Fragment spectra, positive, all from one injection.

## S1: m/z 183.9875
108.0017:40[C6H4S+•] 109.0025:4 118.9413:5 122.0055:48[C6H4NS+ (loss of CH2OS)] 123.0150:5 130.0392:8 132.9964:4 138.9688:9 165.9767:100[C7H4NS2+ (loss of H2O)] 166.9826:20 167.9759:6 183.9880:4[C7H6NOS2+ precursor]
Result: Tentatively 2-hydroxysulfanyl-1,3-benzothiazole, OSc1nc2ccccc2s1 (C7H5NOS2, [M+H]+). Confidence 0.60. tR 238 s.
Chance of each structure for C7H5NOS2 [M+H]+: 2-hydroxysulfanyl-1,3-benzothiazole, OSc1nc2ccccc2s1, p=0.60 | not listed, p=0.40

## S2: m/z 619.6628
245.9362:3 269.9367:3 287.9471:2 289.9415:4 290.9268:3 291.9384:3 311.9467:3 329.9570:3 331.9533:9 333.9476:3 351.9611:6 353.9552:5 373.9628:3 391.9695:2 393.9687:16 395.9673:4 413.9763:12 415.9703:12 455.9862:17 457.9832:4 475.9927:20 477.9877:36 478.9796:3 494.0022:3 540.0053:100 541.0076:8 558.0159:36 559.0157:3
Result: Likely inorganic or metal-containing ion. Confidence 0.80. tR 185 s.

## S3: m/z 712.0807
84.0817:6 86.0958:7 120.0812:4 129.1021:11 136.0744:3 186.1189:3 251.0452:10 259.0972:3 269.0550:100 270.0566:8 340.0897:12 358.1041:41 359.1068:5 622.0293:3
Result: Low-mass fragments fit 129.1021 C6H13N2O+, 86.0958 C5H12N+. Formula: undetermined. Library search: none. tR 240 s.

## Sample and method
Organism or sample type: Homo sapiens
MS platform: impact
Clinical group: inflammatory bowel disease
Material: intestinal biopsy
Accession: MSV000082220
